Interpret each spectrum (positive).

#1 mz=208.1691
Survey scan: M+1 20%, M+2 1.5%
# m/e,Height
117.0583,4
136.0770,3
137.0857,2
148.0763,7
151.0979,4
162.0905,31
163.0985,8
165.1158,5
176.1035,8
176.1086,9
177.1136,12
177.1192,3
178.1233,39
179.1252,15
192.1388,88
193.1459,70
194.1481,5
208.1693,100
Ion formula probably C13H22NO+. Confidence 0.57. Elutes at 1227 s. CE 15.
Fragment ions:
  208.1693 = precursor
  193.1459 = C12H19NO+•
  192.1388 = C12H18NO+ (CH4 lost)
  178.1233 = C11H16NO+ (C2H6 lost)
Possible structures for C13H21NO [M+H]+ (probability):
  CC(C)(C)c1ccc(O)c(C(C)(C)C)n1 (in silico), p=0.13
  none of these, p=0.87

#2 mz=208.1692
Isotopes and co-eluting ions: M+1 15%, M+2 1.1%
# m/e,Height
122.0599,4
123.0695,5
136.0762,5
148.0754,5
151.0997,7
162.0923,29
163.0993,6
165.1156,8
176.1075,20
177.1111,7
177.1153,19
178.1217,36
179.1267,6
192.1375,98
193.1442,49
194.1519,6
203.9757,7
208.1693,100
Ion formula probably C13H22NO+. Confidence 0.57. Elutes at 1193 s. CE 15.
Fragment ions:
  208.1693 = precursor
  192.1375 = C12H18NO+ (CH4 lost)
  178.1217 = C11H16NO+ (C2H6 lost)
  136.0762 = C8H10NO+ (C5H12 lost)
Possible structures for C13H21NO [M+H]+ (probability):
  CC(C)(C)c1ccc(O)c(C(C)(C)C)n1 (in silico), p=0.13
  none of these, p=0.87

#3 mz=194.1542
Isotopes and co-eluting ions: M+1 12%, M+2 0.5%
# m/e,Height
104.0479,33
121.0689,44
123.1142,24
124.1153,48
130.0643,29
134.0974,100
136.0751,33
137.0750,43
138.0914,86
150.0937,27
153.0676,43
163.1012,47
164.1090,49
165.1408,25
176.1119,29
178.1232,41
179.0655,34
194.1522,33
Ion formula probably C12H20NO+. Much of the strong signal is not assigned to this ion. Elutes at 1151 s. CE 15.

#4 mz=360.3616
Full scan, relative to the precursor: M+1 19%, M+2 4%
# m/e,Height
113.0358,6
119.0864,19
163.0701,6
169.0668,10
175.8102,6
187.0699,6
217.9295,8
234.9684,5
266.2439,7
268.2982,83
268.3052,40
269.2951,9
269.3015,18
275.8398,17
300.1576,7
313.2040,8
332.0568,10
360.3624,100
The ion is C25H46N+. Elutes at 1230 s. CE 15.

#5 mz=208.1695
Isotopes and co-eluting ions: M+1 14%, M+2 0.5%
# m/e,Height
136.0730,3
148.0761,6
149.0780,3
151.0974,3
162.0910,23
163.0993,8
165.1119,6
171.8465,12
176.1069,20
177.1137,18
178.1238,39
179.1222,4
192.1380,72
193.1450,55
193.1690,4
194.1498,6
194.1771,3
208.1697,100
Ion formula probably C13H22NO+. Another ion of the same compound would help confirm this. Elutes at 1242 s. CE 15.

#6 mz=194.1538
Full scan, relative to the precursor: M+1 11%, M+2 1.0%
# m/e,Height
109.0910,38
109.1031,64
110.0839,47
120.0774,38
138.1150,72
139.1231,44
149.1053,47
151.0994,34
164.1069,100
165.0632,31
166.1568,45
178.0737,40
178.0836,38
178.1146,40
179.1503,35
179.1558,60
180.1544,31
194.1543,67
Ion formula probably C12H20NO+. Much of the strong signal is not assigned to this ion. Elutes at 1188 s. CE 15.

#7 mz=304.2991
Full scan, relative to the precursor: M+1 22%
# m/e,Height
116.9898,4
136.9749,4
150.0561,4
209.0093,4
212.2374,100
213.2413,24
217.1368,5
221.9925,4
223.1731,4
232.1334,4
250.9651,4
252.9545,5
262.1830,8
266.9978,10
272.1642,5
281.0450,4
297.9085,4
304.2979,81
[M]+ of C21H38N; a weak lead is Benzododecinium, CCCCCCCCCCCC[N+](C)(C)Cc1ccccc1 or something close to it. Likely class: Benzene and substituted derivatives. Confidence 0.57. Elutes at 1176 s. CE 15.
Fragment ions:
  304.2979 = precursor
  212.2374 = C14H30N+ (C7H8 lost)
Possible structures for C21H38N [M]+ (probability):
  Benzododecinium, CCCCCCCCCCCC[N+](C)(C)Cc1ccccc1, p=0.57
  none of these, p=0.43

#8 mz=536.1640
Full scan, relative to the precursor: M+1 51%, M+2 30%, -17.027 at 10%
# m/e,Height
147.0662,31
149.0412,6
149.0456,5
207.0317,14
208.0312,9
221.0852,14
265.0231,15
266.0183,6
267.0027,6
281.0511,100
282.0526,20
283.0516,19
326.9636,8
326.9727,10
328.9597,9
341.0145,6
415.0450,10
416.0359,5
Likely siloxane background ion. Confidence 0.95. Elutes at 1154 s. CE 15.

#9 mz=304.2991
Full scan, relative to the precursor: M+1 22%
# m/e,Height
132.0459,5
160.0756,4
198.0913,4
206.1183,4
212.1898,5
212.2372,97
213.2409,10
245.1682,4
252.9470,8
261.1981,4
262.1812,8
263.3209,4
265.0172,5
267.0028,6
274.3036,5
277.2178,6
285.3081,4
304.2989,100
[M]+ of C21H38N; a weak lead is Benzododecinium, CCCCCCCCCCCC[N+](C)(C)Cc1ccccc1 or something close to it. Confidence 0.57. Elutes at 1209 s. CE 15.
Fragment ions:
  304.2989 = precursor
  212.2372 = C14H30N+ (C7H8 lost)
Possible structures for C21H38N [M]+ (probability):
  Benzododecinium, CCCCCCCCCCCC[N+](C)(C)Cc1ccccc1, p=0.57
  none of these, p=0.43

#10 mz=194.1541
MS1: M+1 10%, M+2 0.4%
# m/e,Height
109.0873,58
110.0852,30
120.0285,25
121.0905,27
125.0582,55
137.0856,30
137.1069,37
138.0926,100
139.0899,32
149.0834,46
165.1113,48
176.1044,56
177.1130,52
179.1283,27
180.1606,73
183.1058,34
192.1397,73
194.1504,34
Ion formula probably C12H20NO+. Much of the strong signal is not assigned to this ion. Elutes at 1266 s. CE 15.

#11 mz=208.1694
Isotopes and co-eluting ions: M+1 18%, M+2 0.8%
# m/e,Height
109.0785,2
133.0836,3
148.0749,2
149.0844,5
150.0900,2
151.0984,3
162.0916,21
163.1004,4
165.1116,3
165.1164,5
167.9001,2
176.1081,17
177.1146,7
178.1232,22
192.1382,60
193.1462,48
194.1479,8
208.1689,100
Ion formula probably C13H22NO+. Confidence 0.57. Elutes at 1306 s. CE 15.
Fragment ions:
  208.1689 = precursor
  193.1462 = C12H19NO+•
  192.1382 = C12H18NO+ (CH4 lost)
  178.1232 = C11H16NO+ (C2H6 lost)
Possible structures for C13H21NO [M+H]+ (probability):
  CC(C)(C)c1ccc(O)c(C(C)(C)C)n1 (in silico), p=0.13
  none of these, p=0.87

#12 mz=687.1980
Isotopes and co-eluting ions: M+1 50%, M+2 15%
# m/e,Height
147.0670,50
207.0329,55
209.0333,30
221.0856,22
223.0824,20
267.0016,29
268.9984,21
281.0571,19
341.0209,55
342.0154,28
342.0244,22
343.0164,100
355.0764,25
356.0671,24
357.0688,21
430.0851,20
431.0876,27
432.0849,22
Likely siloxane background ion. This scan alone may not settle the call. Confidence 0.93. Elutes at 1287 s. CE 15.

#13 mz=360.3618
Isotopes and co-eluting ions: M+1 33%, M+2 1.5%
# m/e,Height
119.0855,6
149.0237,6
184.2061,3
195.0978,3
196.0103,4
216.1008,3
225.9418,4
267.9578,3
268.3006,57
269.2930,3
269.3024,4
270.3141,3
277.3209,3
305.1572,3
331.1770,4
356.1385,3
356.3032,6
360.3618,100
[M]+ of C25H46N; a weak lead is Cetalkonium, CCCCCCCCCCCCCCCC[N+](C)(C)Cc1ccccc1 or something close to it. Likely class: Benzene and substituted derivatives. Confidence 0.61. Elutes at 1198 s. CE 15.
Fragment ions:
  360.3618 = precursor
  270.3141 = C18H40N+ (C7H6 lost)
  268.3006 = C18H38N+ (C7H8 lost)
  184.2061 = C12H26N+ (C13H20 lost)
  119.0855 = C9H11+
Possible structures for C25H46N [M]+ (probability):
  Cetalkonium, CCCCCCCCCCCCCCCC[N+](C)(C)Cc1ccccc1, p=0.61
  benzyl-diethyl-tetradecylazanium, CCCCCCCCCCCCCC[N+](CC)(CC)Cc1ccccc1, p=0.04
  none of these, p=0.35

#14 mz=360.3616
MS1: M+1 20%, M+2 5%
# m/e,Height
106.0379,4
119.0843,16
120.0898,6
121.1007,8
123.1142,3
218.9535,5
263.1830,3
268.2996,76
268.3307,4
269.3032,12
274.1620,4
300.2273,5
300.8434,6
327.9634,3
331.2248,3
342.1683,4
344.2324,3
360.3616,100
[M]+ of C25H46N; a weak lead is Cetalkonium, CCCCCCCCCCCCCCCC[N+](C)(C)Cc1ccccc1 or something close to it. Confidence 0.61. Elutes at 1263 s. CE 15.
Fragment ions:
  360.3616 = precursor
  268.2996 = C18H38N+ (C7H8 lost)
  121.1007 = C9H13+
Possible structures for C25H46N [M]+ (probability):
  Cetalkonium, CCCCCCCCCCCCCCCC[N+](C)(C)Cc1ccccc1, p=0.61
  benzyl-diethyl-tetradecylazanium, CCCCCCCCCCCCCC[N+](CC)(CC)Cc1ccccc1, p=0.03
  none of these, p=0.36

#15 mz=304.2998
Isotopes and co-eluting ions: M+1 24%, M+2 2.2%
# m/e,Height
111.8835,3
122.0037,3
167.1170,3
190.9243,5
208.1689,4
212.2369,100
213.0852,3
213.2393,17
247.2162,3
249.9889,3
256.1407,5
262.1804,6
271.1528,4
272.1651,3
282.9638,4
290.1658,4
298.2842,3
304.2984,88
[M]+ of C21H38N; a weak lead is Benzododecinium, CCCCCCCCCCCC[N+](C)(C)Cc1ccccc1 or something close to it. Likely class: Benzene and substituted derivatives. Confidence 0.57. Elutes at 1289 s. CE 15.
Fragment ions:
  304.2984 = precursor
  212.2369 = C14H30N+ (C7H8 lost)
Possible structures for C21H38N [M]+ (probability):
  Benzododecinium, CCCCCCCCCCCC[N+](C)(C)Cc1ccccc1, p=0.57
  none of these, p=0.43

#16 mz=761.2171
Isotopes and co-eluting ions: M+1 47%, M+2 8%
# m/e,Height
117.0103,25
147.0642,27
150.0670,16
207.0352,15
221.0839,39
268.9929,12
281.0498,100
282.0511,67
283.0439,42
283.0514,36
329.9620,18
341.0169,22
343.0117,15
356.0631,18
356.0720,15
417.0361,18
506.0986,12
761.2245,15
Likely siloxane background ion. This scan alone may not settle the call. Confidence 0.93. Elutes at 1260 s. CE 15.

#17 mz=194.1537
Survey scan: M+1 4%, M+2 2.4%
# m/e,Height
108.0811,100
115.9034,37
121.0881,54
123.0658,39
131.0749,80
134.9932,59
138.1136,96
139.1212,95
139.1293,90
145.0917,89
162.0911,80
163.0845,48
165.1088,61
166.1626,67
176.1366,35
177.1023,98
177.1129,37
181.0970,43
Ion formula probably C12H20NO+. This scan alone may not settle the call. Much of the strong signal is not assigned to this ion. Elutes at 1250 s. CE 15.

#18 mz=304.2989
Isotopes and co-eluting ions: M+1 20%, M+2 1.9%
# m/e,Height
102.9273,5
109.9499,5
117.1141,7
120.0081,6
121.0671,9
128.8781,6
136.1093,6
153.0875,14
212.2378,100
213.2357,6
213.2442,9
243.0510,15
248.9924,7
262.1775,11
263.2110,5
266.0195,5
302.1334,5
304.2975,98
[M]+ of C21H38N; a weak lead is Benzododecinium, CCCCCCCCCCCC[N+](C)(C)Cc1ccccc1 or something close to it. Likely class: Benzene and substituted derivatives. Confidence 0.57. Elutes at 1226 s. CE 15.
Fragment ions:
  304.2975 = precursor
  212.2378 = C14H30N+ (C7H8 lost)
Possible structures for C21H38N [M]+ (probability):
  Benzododecinium, CCCCCCCCCCCC[N+](C)(C)Cc1ccccc1, p=0.57
  none of these, p=0.43

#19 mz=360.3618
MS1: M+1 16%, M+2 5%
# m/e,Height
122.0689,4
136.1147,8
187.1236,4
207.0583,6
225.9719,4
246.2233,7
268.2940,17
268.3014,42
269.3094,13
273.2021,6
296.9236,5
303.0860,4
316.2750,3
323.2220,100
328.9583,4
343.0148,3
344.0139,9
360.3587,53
Ion formula probably C25H46N+. Elutes at 1295 s. CE 15.

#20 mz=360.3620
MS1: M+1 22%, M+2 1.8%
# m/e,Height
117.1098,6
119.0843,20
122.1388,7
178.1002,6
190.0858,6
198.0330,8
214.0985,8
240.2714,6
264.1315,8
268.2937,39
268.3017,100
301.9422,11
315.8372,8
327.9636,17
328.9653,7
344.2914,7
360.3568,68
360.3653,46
[M]+ of C25H46N; a weak lead is Cetalkonium, CCCCCCCCCCCCCCCC[N+](C)(C)Cc1ccccc1 or something close to it. Likely class: Benzene and substituted derivatives. Confidence 0.68. Elutes at 1165 s. CE 15.
Fragment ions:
  360.3653 = precursor
  268.3017 = C18H38N+ (C7H8 lost)
Possible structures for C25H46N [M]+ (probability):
  Cetalkonium, CCCCCCCCCCCCCCCC[N+](C)(C)Cc1ccccc1, p=0.34
  none of these, p=0.66

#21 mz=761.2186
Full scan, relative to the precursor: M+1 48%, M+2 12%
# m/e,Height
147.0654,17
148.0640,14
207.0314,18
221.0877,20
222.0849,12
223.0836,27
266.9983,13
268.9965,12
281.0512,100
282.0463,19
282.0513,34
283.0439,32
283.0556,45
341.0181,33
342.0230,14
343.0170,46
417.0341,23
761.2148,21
Likely siloxane background ion. Confidence 0.95. Elutes at 1244 s. CE 15.

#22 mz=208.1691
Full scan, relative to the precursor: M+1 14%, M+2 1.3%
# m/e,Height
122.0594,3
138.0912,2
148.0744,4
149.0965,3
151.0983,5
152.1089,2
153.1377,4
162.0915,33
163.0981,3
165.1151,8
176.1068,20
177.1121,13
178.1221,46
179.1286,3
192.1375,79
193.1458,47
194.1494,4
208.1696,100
Ion formula probably C13H22NO+. Confidence 0.57. Elutes at 1178 s. CE 15.
Fragment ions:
  208.1696 = precursor
  193.1458 = C12H19NO+•
  192.1375 = C12H18NO+ (CH4 lost)
  178.1221 = C11H16NO+ (C2H6 lost)
  165.1151 = C10H15NO+•
  122.0594 = C7H8NO+ (C6H14 lost)
Possible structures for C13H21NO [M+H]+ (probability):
  CC(C)(C)c1ccc(O)c(C(C)(C)C)n1 (in silico), p=0.13
  none of these, p=0.87

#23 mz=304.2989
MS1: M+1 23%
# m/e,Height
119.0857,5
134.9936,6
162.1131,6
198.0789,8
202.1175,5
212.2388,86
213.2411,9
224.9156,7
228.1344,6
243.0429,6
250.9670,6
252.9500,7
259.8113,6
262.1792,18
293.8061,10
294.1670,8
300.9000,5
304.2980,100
[M]+ of C21H38N; a weak lead is Benzododecinium, CCCCCCCCCCCC[N+](C)(C)Cc1ccccc1 or something close to it. Confidence 0.57. Elutes at 1257 s. CE 15.
Fragment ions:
  304.2980 = precursor
  212.2388 = C14H30N+ (C7H8 lost)
  119.0857 = C9H11+ (C12H27N lost)
Possible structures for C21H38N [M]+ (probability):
  Benzododecinium, CCCCCCCCCCCC[N+](C)(C)Cc1ccccc1, p=0.57
  none of these, p=0.43

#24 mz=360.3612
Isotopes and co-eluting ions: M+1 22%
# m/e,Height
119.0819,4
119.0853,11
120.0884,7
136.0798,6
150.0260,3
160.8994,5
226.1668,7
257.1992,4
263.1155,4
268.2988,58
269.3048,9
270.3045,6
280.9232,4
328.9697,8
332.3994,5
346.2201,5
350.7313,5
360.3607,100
[M]+ of C25H46N; a weak lead is Cetalkonium, CCCCCCCCCCCCCCCC[N+](C)(C)Cc1ccccc1 or something close to it. Likely class: Benzene and substituted derivatives. Confidence 0.61. Elutes at 1247 s. CE 15.
Fragment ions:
  360.3607 = precursor
  268.2988 = C18H38N+ (C7H8 lost)
  119.0853 = C9H11+
Possible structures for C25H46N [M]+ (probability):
  Cetalkonium, CCCCCCCCCCCCCCCC[N+](C)(C)Cc1ccccc1, p=0.61
  benzyl-diethyl-tetradecylazanium, CCCCCCCCCCCCCC[N+](CC)(CC)Cc1ccccc1, p=0.04
  none of these, p=0.35

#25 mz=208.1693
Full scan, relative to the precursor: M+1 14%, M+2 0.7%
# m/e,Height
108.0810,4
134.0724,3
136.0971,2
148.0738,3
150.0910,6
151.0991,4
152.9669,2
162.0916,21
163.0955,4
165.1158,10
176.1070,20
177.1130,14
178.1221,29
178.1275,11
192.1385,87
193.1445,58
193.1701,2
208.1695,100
Ion formula probably C13H22NO+. Another ion of the same compound would help confirm this. Confidence 0.76. Elutes at 1258 s. CE 15.
Fragment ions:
  208.1695 = precursor
  192.1385 = C12H18NO+ (CH4 lost)
  178.1221 = C11H16NO+ (C2H6 lost)
  165.1158 = C10H15NO+•
  150.0910 = C9H12NO+ (C4H10 lost)
  108.0810 = C7H10N+ (C6H12O lost)

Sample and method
Mass spectrometer: Waters SYNAPT G2-S
